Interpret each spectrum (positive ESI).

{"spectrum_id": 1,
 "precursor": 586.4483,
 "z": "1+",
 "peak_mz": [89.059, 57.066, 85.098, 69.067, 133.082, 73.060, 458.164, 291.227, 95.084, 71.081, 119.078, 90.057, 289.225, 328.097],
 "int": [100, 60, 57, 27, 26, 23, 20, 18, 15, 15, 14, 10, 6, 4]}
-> Composition C29H64NO10+; not identified further. This scan alone may not settle the call. Much of the strong signal is not assigned to this ion. RT = 2.5 min

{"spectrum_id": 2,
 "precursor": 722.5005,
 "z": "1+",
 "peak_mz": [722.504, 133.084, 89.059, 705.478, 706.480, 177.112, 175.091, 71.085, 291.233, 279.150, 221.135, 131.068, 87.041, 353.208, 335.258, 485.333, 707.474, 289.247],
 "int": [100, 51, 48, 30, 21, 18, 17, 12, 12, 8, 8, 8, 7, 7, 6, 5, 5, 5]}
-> Likely CCCCCCCCCc1ccc(OCCOCCOCCOCCOCCOCCOCCOCCOCCOCCOCCO)cc1 (C37H68O12, [M+NH4]+). Class: Phenol ethers. RT = 2.5 min.
Peaks:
- 722.504 C37H72NO12+ precursor
- 705.478 C37H69O12+ loss of NH3
- 353.208 C23H29O3+
- 335.258 C21H35O3+
- 291.233 C19H31O2+
- 177.112 C8H17O4+
- 133.084 C6H13O3+
- 89.059 C4H9O2+
- 71.085 C5H11+
Candidates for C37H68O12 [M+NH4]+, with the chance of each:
- CCCCCCCCCc1ccc(OCCOCCOCCOCCOCCOCCOCCOCCOCCOCCOCCO)cc1: 71%
- none of these: 29%

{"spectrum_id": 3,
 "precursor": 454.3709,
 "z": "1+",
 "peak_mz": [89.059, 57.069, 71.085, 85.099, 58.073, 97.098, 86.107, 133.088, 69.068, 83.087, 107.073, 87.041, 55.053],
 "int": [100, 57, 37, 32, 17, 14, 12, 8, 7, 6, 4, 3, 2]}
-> [M+NH4]+ of C23H48O7; a weak lead is CCCCCCCCCCCOCCOCCOCCOCCOCCOCCO or something close to it. Class: Organooxygen compounds. RT = 2.5 min.
Peaks:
- 89.059 C4H9O2+
- 85.099 C6H13+
- 71.085 C5H11+
- 57.069 C4H9+
Candidates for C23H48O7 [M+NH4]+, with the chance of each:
- CCCCCCCCCCCOCCOCCOCCOCCOCCOCCO: 52%
- none of these: 48%

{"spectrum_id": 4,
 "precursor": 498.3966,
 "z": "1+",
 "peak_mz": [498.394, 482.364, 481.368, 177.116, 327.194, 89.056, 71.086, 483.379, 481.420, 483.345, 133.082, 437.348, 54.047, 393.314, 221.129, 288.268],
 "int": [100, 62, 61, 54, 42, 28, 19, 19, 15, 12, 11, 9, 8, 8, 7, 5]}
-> Ion formula probably C25H56NO8+. This scan alone may not settle the call. RT = 2.5 min

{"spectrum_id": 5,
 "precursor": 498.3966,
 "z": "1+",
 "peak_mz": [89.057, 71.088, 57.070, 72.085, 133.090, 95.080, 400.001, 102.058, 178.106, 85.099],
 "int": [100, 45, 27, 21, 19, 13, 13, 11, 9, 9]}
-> Composition C25H56NO8+; not identified further. This scan alone may not settle the call. Much of the strong signal is not assigned to this ion. RT = 2.5 min

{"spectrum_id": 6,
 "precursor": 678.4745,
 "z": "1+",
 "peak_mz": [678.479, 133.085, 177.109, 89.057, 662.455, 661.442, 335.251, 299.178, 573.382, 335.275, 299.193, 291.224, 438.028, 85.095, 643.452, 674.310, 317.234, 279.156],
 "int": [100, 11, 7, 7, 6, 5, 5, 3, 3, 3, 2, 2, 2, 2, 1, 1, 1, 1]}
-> Ion formula probably C35H68NO11+. This scan alone may not settle the call. RT = 2.5 min

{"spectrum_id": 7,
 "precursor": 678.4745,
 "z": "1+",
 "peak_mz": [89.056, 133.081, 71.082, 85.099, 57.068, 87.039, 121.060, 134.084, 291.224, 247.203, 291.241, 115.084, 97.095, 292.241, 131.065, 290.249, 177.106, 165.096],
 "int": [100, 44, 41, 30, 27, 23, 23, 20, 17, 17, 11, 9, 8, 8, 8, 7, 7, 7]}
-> Ion formula probably C35H68NO11+. This scan alone may not settle the call. Much of the strong signal is not assigned to this ion. RT = 2.5 min

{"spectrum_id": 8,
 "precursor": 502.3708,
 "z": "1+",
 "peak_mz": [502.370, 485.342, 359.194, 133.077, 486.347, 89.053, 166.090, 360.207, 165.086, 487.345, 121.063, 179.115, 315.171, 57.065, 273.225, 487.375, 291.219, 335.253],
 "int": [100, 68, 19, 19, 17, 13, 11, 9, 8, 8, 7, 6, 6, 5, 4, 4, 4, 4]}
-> Ion formula probably C27H52NO7+. This scan alone may not settle the call. RT = 2.5 min

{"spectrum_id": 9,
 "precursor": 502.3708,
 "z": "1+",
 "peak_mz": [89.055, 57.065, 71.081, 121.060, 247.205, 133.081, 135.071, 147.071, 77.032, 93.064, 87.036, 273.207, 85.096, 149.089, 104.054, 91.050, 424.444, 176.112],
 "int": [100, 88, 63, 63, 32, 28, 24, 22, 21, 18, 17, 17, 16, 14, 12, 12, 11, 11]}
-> Ion formula probably C27H52NO7+. Much of the strong signal is not assigned to this ion. RT = 2.6 min

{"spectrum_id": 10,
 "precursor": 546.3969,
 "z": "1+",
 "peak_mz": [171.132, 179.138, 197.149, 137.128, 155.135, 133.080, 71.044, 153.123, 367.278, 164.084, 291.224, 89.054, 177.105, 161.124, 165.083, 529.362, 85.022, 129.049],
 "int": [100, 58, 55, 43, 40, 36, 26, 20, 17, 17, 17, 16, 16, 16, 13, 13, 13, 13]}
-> Composition C29H56NO8+; not identified further. This scan alone may not settle the call. Much of the strong signal is not assigned to this ion. RT = 2.6 min

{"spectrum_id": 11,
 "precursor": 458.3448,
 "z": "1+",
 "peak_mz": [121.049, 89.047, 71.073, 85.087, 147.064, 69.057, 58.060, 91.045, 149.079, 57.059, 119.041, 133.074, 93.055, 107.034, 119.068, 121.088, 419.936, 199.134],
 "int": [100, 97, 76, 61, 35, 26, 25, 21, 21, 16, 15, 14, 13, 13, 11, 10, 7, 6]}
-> Ion formula probably C25H48NO6+. This ion alone may not settle the call. RT = 2.6 min.
Peaks:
- 149.079 C6H13O4+
- 147.064 C6H11O4+
- 121.049 C4H9O4+
- 107.034 C3H7O4+
- 93.055 C3H9O3+

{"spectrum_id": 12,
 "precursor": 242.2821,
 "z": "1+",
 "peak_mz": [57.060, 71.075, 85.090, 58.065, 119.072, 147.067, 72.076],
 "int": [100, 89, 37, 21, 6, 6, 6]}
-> Composition C16H36N+; not identified further. This scan alone may not settle the call. Much of the strong signal is not assigned to this ion. RT = 2.6 min

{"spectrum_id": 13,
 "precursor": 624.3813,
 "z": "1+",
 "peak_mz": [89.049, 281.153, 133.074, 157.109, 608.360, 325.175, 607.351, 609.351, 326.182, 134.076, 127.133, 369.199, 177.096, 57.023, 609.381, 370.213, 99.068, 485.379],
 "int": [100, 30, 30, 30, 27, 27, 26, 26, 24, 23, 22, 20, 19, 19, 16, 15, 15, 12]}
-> Mass differences fit NH3 to 607.351. No formula scored well. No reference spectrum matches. RT = 2.6 min

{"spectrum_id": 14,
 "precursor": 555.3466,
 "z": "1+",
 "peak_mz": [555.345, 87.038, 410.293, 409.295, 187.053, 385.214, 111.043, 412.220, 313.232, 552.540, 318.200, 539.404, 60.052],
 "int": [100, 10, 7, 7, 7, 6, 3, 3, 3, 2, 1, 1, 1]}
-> Composition C28H52NaO9+; not identified further. This scan alone may not settle the call. RT = 2.6 min

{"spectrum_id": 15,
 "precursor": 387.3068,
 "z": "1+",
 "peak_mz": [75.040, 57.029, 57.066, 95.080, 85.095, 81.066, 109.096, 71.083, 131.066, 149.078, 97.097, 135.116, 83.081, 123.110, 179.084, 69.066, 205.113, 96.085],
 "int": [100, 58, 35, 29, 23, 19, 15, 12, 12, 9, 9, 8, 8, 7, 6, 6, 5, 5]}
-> Ion formula probably C22H43O5+. This scan alone may not settle the call. Much of the strong signal is not assigned to this ion. RT = 2.6 min

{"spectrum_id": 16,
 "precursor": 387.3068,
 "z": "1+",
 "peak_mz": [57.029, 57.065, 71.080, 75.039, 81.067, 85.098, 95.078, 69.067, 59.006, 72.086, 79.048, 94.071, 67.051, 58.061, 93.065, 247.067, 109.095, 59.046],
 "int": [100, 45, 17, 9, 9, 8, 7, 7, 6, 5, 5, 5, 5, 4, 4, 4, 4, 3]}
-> Ion formula probably C22H43O5+. This scan alone may not settle the call. Much of the strong signal is not assigned to this ion. RT = 2.6 min

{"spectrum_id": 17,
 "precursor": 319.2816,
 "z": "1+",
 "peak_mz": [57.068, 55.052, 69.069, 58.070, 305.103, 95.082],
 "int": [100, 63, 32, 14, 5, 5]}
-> Ion formula probably C18H39O4+. RT = 2.7 min.
Peaks:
- 69.069 C5H9+
- 57.068 C4H9+
Candidates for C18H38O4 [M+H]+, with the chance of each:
- octadecane-1,2,3,4-tetrol, CCCCCCCCCCCCCCC(O)C(O)C(O)CO: 28%
- none of these: 72%

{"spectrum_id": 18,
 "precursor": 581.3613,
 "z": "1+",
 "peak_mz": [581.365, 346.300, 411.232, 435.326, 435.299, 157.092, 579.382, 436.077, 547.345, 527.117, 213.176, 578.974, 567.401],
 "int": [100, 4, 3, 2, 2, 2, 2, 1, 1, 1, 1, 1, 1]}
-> Composition C30H54NaO9+; not identified further. This scan alone may not settle the call. RT = 2.7 min

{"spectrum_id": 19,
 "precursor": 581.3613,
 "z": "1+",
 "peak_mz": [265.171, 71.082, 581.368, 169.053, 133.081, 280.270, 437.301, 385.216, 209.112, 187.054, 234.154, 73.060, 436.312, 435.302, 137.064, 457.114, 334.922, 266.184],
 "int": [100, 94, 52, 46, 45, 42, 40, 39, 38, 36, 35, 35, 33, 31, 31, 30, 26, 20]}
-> Composition C30H54NaO9+; not identified further. This scan alone may not settle the call. Much of the strong signal is not assigned to this ion. RT = 2.7 min

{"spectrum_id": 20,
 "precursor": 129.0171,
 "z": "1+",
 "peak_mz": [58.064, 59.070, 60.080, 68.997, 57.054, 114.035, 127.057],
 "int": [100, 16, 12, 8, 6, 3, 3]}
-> Composition C5H5O4+; not identified further. This scan alone may not settle the call. Much of the strong signal is not assigned to this ion. RT = 2.7 min

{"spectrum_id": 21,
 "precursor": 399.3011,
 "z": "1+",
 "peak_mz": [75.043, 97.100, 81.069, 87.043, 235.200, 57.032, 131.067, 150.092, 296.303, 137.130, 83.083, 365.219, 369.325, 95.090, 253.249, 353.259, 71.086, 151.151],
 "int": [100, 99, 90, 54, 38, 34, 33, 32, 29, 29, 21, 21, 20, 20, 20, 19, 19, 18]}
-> Mass differences fit C2H6O to 353.259. Low-mass fragments fit 97.100 C7H13+, 87.043 C4H7O2+, 75.043 C3H7O2+, 71.086 C5H11+. No formula scored well. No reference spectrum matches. RT = 2.7 min

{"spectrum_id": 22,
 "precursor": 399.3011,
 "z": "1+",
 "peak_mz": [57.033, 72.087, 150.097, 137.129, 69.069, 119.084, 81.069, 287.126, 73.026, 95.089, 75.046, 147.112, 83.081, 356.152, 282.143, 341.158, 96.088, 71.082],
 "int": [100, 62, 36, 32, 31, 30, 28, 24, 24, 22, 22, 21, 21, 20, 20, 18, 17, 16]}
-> Low-mass fragments fit 69.069 C5H9+, 57.033 C3H5O+. No formula scored well. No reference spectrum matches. RT = 2.7 min

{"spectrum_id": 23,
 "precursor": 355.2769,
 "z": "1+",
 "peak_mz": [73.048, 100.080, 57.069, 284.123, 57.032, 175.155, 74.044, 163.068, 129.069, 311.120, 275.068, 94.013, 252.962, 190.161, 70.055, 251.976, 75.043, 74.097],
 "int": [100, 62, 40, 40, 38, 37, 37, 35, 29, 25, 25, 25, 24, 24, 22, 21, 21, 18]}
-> Reads as siloxane background ion. This scan alone may not settle the call. RT = 2.7 min

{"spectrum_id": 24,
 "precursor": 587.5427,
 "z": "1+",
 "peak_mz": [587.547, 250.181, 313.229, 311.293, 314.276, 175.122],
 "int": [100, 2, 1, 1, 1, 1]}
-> Ion formula probably C36H72N2NaO2+. This ion alone may not settle the call. RT = 2.8 min

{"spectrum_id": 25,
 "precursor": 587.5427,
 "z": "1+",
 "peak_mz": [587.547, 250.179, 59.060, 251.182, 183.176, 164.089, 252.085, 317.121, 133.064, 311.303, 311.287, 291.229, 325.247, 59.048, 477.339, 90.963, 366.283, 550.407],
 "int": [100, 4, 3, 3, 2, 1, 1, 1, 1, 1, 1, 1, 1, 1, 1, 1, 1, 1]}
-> Composition C36H72N2NaO2+; not identified further. This ion alone may not settle the call. RT = 2.8 min

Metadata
Source: Antarctic bacteria
Acquired on: Agilent QTOF
Study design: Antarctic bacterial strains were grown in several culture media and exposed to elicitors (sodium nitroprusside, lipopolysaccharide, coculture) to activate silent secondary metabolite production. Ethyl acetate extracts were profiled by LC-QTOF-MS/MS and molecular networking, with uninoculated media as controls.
This injection: treatment: untreated control; medium: R2YE
Study: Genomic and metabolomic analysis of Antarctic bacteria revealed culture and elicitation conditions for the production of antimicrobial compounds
